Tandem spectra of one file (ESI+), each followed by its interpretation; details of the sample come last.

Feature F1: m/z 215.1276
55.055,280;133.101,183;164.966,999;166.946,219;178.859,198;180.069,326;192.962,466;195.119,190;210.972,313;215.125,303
By mass alone: 55.055 C4H7+.

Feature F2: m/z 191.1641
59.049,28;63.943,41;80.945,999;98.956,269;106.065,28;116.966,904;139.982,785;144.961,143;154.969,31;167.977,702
Likely inorganic or metal-containing ion.

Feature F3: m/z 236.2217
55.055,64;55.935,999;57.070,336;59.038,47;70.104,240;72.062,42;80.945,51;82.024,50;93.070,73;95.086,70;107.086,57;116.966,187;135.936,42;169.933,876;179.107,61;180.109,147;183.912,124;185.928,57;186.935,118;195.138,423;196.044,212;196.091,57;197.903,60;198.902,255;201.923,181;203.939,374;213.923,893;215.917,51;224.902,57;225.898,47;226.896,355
No confident match or formula.

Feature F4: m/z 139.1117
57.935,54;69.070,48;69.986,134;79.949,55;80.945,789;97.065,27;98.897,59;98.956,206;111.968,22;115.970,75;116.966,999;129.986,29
Best ion formula, uncertain: C9H15O+. The call may need more than this one scan. Some main peaks are unassigned, so the spectrum may be mixed.

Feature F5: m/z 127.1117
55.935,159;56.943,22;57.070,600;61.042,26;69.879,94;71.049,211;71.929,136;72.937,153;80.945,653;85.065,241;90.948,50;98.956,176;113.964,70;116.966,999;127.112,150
Ion formula C8H15O+; adduct and structure open. Some main peaks are unassigned, so the spectrum may be mixed.

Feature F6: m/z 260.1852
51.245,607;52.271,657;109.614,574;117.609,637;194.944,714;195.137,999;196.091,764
Best ion formula, uncertain: C13H26NO4+. Some main peaks are unassigned, so the spectrum may be mixed.

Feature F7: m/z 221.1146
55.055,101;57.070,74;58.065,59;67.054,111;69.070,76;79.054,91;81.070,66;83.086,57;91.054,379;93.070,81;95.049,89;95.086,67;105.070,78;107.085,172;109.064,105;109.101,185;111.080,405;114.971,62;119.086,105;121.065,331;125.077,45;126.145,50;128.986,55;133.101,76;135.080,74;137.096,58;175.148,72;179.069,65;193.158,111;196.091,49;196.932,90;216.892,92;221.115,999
By mass alone: 137.096 C9H13O+, 111.080 C7H11O+, 109.101 C8H13+, 107.085 C8H11+, 95.086 C7H11+, 95.049 C6H7O+, 93.070 C7H9+, 83.086 C6H11+, 81.070 C6H9+, 79.054 C6H7+, 69.070 C5H9+, 67.054 C5H7+, 58.065 C3H8N+, 57.070 C4H9+, 55.055 C4H7+.

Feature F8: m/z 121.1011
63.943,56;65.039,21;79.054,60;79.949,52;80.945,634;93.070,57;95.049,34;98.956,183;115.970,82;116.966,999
Best ion formula, uncertain: C9H13+. The call may need more than this one scan. Some main peaks are unassigned, so the spectrum may be mixed.

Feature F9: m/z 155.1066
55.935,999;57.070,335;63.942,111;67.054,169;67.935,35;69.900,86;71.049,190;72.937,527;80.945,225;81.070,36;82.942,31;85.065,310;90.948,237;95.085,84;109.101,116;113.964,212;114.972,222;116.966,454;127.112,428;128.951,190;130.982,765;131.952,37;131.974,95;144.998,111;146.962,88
Likely formula C9H14O2 ([M+H]+, ion C9H15O2+). Some main peaks are unassigned, so the spectrum may be mixed.

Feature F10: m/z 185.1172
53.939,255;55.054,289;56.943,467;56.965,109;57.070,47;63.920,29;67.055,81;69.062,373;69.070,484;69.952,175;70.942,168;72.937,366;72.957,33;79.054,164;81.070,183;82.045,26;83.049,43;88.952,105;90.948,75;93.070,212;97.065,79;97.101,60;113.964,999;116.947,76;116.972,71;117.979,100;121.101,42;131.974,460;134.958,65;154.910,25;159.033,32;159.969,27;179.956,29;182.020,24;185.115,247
Best ion formula, uncertain: C10H17O3+. The call may need more than this one scan. Some main peaks are unassigned, so the spectrum may be mixed.

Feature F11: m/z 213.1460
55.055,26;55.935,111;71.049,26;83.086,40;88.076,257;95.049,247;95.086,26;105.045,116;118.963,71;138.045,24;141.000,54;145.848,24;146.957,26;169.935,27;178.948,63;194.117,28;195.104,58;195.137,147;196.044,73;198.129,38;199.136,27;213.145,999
Unassigned.

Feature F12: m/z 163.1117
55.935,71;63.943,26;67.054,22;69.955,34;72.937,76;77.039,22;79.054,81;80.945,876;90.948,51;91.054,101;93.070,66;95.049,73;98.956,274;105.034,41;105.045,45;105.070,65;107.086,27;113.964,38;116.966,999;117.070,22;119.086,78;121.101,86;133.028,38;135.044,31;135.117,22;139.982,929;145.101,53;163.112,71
Best ion formula, uncertain: C11H15O+. Some main peaks are unassigned, so the spectrum may be mixed.

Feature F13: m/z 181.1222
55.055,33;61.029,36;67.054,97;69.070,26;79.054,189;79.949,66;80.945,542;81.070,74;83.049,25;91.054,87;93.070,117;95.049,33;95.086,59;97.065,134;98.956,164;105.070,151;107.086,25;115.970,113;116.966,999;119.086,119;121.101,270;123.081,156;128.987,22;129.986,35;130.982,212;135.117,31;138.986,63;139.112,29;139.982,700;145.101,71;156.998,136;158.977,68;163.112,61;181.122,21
Ion formula C11H17O2+; adduct and structure open. Some main peaks are unassigned, so the spectrum may be mixed.

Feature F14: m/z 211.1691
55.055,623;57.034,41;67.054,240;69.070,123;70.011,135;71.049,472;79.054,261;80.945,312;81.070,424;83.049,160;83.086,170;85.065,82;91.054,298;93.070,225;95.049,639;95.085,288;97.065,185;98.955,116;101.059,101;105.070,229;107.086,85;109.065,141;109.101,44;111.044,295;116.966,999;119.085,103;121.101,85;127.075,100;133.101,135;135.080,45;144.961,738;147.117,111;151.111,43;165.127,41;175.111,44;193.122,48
Likely formula C13H22O2 ([M+H]+, ion C13H23O2+).
Peak assignments: 55.055 C4H7+; 57.034 C3H5O+; 67.054 C5H7+; 69.070 C5H9+; 71.049 C4H7O+; 79.054 C6H7+; 81.070 C6H9+; 83.049 C5H7O+; 83.086 C6H11+; 85.065 C5H9O+; 91.054 C7H7+; 93.070 C7H9+; 95.049 C6H7O+; 95.085 C7H11+; 97.065 C6H9O+; 101.059 C5H9O2+; 105.070 C8H9+; 107.086 C8H11+; 109.065 C7H9O+; 109.101 C8H13+; 111.044 C6H7O2+; 121.101 C9H13+; 127.075 C7H11O2+; 133.101 C10H13+; 147.117 C11H15+; 151.111 C10H15O+; 165.127 C11H17O+

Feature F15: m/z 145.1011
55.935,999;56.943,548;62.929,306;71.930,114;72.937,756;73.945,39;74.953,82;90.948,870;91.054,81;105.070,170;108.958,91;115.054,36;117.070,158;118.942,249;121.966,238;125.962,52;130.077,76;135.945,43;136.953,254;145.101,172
Best ion formula, uncertain: C11H13+. The call may need more than this one scan. Some main peaks are unassigned, so the spectrum may be mixed.
